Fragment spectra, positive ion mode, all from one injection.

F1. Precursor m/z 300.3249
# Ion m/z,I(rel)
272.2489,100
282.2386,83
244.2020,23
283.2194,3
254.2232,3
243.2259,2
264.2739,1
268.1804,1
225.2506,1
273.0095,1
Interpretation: Composition C19H42NO+; not identified further. This scan alone may not settle the call. Much of the strong signal is not assigned to this ion. Observed at 1223 s.

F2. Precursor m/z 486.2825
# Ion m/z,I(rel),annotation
338.2229,100,C23H30O2+•
443.2517,29,
323.1992,11,C22H27O2+
281.1524,10,C19H21O2+
297.1474,9,C19H21O3+
174.1033,5,
176.9916,5,
354.2173,5,
450.2796,4,
449.2784,4,
201.1267,4,
339.1942,4,
311.1995,3,
326.2224,3,
337.2148,3,
199.1323,3,
270.2777,3,
298.1556,3,
Interpretation: Tentative composition C28H40NO6+. This scan alone may not settle the call. Observed at 1226 s.

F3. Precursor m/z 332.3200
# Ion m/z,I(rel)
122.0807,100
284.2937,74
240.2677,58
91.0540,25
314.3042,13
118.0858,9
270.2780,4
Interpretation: By mass alone: 122.0807 C4H12NO3+, 118.0858 C5H12NO2+, 91.0540 C7H7+. Commonly read as 91.0540 (benzyl or tropylium), though other structures fit. Observed at 1230 s.

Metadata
Sample origin: Homo sapiens
Instrument: LTQ Orbitrap Velos
Preparation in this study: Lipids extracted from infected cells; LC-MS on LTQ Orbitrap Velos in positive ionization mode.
Sample metadata: time: 60 h post-infection; material: cells; dose: MOI 5; method: lipidomics, positive ionization, LTQ Orbitrap Velos; strain: 2B4; treatment: icSARS-CoV delta ORF6 mutant infection
Project: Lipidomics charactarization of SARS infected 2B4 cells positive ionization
Tags: proteomics
